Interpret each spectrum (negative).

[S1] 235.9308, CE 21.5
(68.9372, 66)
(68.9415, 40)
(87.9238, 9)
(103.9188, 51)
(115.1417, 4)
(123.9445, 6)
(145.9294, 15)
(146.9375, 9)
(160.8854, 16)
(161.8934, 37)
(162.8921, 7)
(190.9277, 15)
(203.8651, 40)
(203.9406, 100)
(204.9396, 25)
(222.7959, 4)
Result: Likely inorganic or metal-containing ion. The spectrum may be mixed. Observed at 2024 s.

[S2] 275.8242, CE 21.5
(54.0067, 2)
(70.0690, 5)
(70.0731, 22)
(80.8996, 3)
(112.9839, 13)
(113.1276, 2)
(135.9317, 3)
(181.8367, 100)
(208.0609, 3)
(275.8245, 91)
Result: Likely inorganic or metal-containing ion. Observed at 2025 s.

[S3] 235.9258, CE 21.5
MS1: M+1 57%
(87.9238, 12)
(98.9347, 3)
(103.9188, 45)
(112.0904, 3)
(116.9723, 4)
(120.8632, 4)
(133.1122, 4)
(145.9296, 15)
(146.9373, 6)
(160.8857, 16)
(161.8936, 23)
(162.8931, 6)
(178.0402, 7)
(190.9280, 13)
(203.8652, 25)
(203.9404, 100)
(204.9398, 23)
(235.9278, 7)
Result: Likely inorganic or metal-containing ion. Observed at 2026 s.

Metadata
Organism or sample type: Solanum lycopersicum
MS platform: Thermo Q Exactive Plus Orbitrap
Material: roots
Treatment: hypoxia (48 h waterlogging)
Extract: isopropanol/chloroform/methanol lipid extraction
Strain: Moneymaker
Method: C30 reversed phase, negative mode
Sample: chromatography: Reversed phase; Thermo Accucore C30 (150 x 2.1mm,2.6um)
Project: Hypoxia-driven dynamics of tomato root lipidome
